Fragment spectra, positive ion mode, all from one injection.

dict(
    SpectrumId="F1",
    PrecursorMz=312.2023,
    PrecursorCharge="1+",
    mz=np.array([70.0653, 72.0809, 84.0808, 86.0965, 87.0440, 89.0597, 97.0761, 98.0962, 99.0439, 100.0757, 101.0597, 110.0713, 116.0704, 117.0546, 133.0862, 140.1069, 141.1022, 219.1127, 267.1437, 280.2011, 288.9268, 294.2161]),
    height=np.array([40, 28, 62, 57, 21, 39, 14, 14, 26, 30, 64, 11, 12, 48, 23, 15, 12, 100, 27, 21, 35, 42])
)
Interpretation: Precursor loses C2H7N to 267.1437. Fragments with one fitting formula: 141.1022 C7H13N2O+, 101.0597 C5H9O2+, 100.0757 C5H10NO+, 98.0962 C6H12N+, 97.0761 C5H9N2+, 89.0597 C4H9O2+, 87.0440 C4H7O2+, 86.0965 C5H12N+, 84.0808 C5H10N+, 72.0809 C4H10N+, 70.0653 C4H8N+. Often a marker: 89.0597 (polyethylene glycol unit), 86.0965 (leucine or isoleucine immonium), 84.0808 (lysine or pipecolate immonium); isomers are possible. Candidate ion formulas, none certain: C14H26N5O3+ (85% of fragment height). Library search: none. Observed at 123 s.

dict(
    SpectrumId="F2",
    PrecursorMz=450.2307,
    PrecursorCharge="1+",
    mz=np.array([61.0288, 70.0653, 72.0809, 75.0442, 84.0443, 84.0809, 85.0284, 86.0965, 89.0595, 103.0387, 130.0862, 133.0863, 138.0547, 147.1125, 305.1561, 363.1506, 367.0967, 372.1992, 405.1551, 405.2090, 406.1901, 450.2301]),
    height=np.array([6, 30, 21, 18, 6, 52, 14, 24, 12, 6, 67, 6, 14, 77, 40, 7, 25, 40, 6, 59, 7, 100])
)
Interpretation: Likely formula C19H33N5O6 ([M+Na]+, ion C19H33N5NaO6+). This ion alone may not settle the call. Observed at 124 s.
Fragment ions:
- m/z 61.0288 C2H5O2+
- m/z 70.0653 C4H8N+
- m/z 72.0809 C4H10N+
- m/z 75.0442 C3H7O2+
- m/z 84.0443 C4H6NO+
- m/z 84.0809 C5H10N+
- m/z 85.0284 C4H5O2+
- m/z 86.0965 C5H12N+
- m/z 89.0595 C4H9O2+
- m/z 103.0387 C4H7O3+
- m/z 130.0862 C6H12NO2+
- m/z 138.0547 C7H8NO2+
- m/z 147.1125 C6H15N2O2+
- m/z 372.1992 C17H27N5NaO3+ loss of C2H6O3
- m/z 405.2090 C18H30N4NaO5+ loss of CH3NO
- m/z 450.2301 C19H33N5NaO6+ (precursor)

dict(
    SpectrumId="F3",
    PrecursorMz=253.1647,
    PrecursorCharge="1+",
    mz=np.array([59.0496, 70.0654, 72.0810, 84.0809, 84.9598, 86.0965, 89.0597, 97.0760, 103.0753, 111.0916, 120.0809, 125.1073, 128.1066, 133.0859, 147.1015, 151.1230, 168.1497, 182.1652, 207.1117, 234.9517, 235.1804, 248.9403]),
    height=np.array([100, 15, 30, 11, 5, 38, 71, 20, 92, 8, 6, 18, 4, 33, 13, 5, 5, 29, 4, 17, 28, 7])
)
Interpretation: Fragments with one fitting formula: 151.1230 C9H15N2+, 147.1015 C7H15O3+, 125.1073 C7H13N2+, 120.0809 C8H10N+, 111.0916 C6H11N2+, 103.0753 C5H11O2+, 97.0760 C5H9N2+, 89.0597 C4H9O2+, 86.0965 C5H12N+, 84.0809 C5H10N+, 72.0810 C4H10N+, 70.0654 C4H8N+, 59.0496 C3H7O+. Often a marker: 89.0597 (polyethylene glycol unit), 86.0965 (leucine or isoleucine immonium); isomers are possible. Formula: undetermined. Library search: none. Observed at 123 s.

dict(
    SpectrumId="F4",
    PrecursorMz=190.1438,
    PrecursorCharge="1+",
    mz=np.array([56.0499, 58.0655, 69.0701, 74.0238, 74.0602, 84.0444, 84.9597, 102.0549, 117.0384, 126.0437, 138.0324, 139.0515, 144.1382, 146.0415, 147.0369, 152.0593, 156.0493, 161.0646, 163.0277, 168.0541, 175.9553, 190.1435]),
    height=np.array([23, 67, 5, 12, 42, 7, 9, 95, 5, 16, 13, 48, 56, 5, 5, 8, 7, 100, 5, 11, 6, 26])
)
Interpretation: Likely formula C9H19NO3 ([M+H]+, ion C9H20NO3+). Observed at 127 s.
Fragment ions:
- m/z 56.0499 C3H6N+ loss of C6H14O3
- m/z 58.0655 C3H8N+ loss of C6H12O3
- m/z 69.0701 C5H9+ loss of C4H11NO3
- m/z 74.0238 C2H4NO2+ loss of C7H16O
- m/z 74.0602 C3H8NO+ loss of C6H12O2
- m/z 84.0444 C4H6NO+ loss of C5H14O2
- m/z 102.0549 C4H8NO2+ loss of C5H12O
- m/z 144.1382 C8H18NO+ loss of CH2O2
- m/z 190.1435 C9H20NO3+ (precursor)

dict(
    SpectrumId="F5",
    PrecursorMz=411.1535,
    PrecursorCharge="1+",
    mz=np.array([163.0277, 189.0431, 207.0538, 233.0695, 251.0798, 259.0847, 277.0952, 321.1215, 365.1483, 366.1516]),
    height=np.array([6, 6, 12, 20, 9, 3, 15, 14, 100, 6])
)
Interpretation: Precursor loses CH2O2 to 365.1483. Candidate ion formulas, none certain: C14H27N4O8S+ (92% of fragment height). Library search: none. Observed at 126 s.

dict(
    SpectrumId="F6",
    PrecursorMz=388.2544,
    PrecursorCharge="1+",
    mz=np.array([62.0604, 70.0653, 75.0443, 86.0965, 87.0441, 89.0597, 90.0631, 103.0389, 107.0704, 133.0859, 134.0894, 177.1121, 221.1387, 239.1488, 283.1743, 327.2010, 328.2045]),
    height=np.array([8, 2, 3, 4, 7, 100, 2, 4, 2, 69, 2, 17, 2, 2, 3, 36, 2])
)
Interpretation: Likely Octaethylene glycol, OCCOCCOCCOCCOCCOCCOCCOCCO (C16H34O9, [M+NH4]+). Observed at 127 s.
Candidates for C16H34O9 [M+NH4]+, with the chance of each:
- Octaethylene glycol, OCCOCCOCCOCCOCCOCCOCCOCCO (0.88)
- not listed (0.12)
Fragment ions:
- m/z 87.0441 C4H7O2+
- m/z 89.0597 C4H9O2+ from *CCOCCO
- m/z 177.1121 C8H17O4+ from *CCOCCOCCOCCO
- m/z 327.2010 C14H31O8+ from *OCCOCCOCCOCCOCCOCCOCCO

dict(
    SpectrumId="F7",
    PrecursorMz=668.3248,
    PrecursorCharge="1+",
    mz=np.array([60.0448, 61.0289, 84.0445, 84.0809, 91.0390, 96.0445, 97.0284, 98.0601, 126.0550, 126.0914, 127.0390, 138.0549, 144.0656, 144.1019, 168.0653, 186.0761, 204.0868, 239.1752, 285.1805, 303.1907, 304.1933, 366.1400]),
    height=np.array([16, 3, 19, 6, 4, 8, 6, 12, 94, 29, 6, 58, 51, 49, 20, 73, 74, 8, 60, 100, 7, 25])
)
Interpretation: Fragments with one fitting formula: 144.1019 C7H14NO2+, 144.0656 C6H10NO3+, 138.0549 C7H8NO2+, 127.0390 C6H7O3+, 126.0914 C7H12NO+, 126.0550 C6H8NO2+, 98.0601 C5H8NO+, 97.0284 C5H5O2+, 96.0445 C5H6NO+, 84.0809 C5H10N+, 84.0445 C4H6NO+, 60.0448 C2H6NO+. Often a marker: 84.0445 (glutamate or glutamine fragment); isomers are possible. Formula: undetermined. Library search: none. Observed at 123 s.

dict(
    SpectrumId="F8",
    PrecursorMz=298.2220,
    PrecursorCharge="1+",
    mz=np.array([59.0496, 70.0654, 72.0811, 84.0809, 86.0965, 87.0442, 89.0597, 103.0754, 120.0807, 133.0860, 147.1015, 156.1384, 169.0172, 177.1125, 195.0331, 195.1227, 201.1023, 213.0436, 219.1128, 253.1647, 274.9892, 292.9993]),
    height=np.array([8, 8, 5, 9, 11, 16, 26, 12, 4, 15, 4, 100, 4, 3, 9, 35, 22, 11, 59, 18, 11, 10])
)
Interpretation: Precursor loses C2H7N to 253.1647. Fragments with one fitting formula: 156.1384 C9H18NO+, 89.0597 C4H9O2+, 87.0442 C4H7O2+, 86.0965 C5H12N+, 84.0809 C5H10N+, 70.0654 C4H8N+, 59.0496 C3H7O+. Often a marker: 89.0597 (polyethylene glycol unit); isomers are possible. Formula: undetermined. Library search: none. Observed at 123 s.

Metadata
Source: Homo sapiens
Acquired on: Q Exactive
Study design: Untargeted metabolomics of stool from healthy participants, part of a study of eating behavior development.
Material: stool
Clinical group: healthy
Extract: ethanol-water (9:1)
Method: C18 RP-UHPLC, Q Exactive, positive mode
Study: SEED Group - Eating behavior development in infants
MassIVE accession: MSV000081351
